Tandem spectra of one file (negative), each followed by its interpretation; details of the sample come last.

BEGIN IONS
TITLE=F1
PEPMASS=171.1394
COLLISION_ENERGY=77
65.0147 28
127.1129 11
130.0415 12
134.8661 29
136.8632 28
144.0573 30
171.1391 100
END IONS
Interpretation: Ion formula C10H19O2-; adduct and structure open. A better scan would help confirm this. The spectrum may be mixed. Retention time: 1.2 min.

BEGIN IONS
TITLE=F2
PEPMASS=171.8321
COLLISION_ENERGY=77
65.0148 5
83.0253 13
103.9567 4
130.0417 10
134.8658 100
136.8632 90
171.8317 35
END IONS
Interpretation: Likely inorganic or metal-containing ion. A better scan would help confirm this. Retention time: 1.2 min.

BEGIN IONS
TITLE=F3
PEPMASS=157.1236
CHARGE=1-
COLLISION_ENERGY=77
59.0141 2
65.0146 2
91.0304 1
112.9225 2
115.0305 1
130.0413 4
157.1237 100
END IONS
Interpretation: C9H17O2-; most likely C9H18O2 as [M-H]-. No structure assigned. Retention time: 1.2 min.

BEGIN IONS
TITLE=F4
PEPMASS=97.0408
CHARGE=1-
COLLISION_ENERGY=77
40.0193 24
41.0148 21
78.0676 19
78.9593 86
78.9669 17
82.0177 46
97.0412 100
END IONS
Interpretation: C4H5N2O-; most likely C4H6N2O as [M-H]-. No structure assigned. Retention time: 1.3 min.

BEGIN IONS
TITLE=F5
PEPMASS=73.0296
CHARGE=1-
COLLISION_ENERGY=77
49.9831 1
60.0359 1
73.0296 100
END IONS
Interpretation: Ion formula C3H5O2-; adduct and structure open. A better scan would help confirm this. Retention time: 1.3 min.

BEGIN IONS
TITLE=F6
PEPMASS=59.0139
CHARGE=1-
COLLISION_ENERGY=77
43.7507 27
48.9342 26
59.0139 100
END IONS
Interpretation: Ion formula C2H3O2-; adduct and structure open. A better scan would help confirm this. Retention time: 1.3 min.

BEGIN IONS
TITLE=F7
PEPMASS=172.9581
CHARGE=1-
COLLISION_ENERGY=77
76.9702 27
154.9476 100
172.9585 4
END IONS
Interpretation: Best ion formula, uncertain: C2H5O5S2-. A better scan would help confirm this. Retention time: 1.3 min.
Peak formulas, by exact mass: 172.9585 C2H5O5S2- (precursor); 154.9476 C2H3O4S2-; 76.9702 CHO2S-

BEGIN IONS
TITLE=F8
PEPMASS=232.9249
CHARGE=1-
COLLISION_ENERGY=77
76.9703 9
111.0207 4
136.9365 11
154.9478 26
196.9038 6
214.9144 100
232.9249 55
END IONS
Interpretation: Likely inorganic or metal-containing ion. Retention time: 1.3 min.

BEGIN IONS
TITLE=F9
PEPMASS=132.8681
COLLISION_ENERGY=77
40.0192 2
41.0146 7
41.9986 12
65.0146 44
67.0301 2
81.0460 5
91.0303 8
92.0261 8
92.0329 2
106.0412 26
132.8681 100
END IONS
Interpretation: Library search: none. Formula: undetermined. The spectrum may be mixed. Retention time: 1.3 min.

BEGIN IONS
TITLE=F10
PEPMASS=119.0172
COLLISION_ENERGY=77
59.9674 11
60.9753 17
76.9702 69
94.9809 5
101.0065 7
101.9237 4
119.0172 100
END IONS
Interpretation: Best ion formula, uncertain: C4H7O2S-. Retention time: 1.3 min.
Peak formulas, by exact mass: 119.0172 C4H7O2S- (precursor); 101.0065 C4H5OS-; 76.9702 CHO2S-; 60.9753 CHOS-

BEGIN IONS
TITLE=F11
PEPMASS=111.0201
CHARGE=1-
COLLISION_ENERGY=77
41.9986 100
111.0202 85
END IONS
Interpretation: Ion formula C4H3N2O2-; adduct and structure open. A better scan would help confirm this. Retention time: 1.3 min.
Peak formulas, by exact mass: 111.0202 C4H3N2O2- (precursor); 41.9986 CNO-

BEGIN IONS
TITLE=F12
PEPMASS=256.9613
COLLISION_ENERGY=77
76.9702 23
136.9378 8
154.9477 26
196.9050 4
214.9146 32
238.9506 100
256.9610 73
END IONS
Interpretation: Likely inorganic or metal-containing ion. Retention time: 1.3 min.

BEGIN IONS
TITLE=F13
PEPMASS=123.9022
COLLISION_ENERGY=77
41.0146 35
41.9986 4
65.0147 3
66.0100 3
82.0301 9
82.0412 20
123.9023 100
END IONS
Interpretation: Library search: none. Formula: undetermined. Retention time: 1.3 min.

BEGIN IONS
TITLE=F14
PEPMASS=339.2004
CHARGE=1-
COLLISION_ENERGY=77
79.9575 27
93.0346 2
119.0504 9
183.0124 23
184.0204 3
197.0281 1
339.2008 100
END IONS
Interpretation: Reads as calcium adduct ion (CaC13H35N2O3S-). Retention time: 1.3 min.

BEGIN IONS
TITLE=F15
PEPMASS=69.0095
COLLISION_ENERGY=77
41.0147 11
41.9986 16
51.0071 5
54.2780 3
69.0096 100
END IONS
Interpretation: C2HN2O-; most likely C2H2N2O as [M-H]-. No structure assigned. Retention time: 1.3 min.
Peak formulas, by exact mass: 69.0096 C2HN2O- (precursor); 41.9986 CNO-

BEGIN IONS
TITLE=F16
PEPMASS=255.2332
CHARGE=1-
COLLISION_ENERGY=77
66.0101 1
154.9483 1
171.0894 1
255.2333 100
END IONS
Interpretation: Best ion formula, uncertain: C16H31O2-. Possibly formed in the source. Retention time: 1.3 min.

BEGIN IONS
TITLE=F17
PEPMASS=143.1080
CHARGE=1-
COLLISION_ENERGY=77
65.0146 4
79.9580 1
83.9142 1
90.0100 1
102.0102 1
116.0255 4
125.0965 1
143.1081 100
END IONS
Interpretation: Best ion formula, uncertain: C8H15O2-. Retention time: 1.4 min.

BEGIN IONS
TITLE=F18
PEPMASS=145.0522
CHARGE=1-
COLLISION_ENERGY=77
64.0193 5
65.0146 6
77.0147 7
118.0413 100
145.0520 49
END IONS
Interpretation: Ion formula C7H5N4-; adduct and structure open. A better scan would help confirm this. Retention time: 1.4 min.
Peak formulas, by exact mass: 145.0520 C7H5N4- (precursor); 118.0413 C6H4N3-; 77.0147 C4HN2-; 65.0146 C3HN2-; 64.0193 C4H2N-

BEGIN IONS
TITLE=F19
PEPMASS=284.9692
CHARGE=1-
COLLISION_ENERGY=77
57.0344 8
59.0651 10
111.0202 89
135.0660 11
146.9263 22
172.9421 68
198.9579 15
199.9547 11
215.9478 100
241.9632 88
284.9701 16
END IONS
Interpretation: Likely inorganic or metal-containing ion. Retention time: 1.4 min.

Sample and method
Mass spectrometer: Thermo Orbitrap Exploris 240
Run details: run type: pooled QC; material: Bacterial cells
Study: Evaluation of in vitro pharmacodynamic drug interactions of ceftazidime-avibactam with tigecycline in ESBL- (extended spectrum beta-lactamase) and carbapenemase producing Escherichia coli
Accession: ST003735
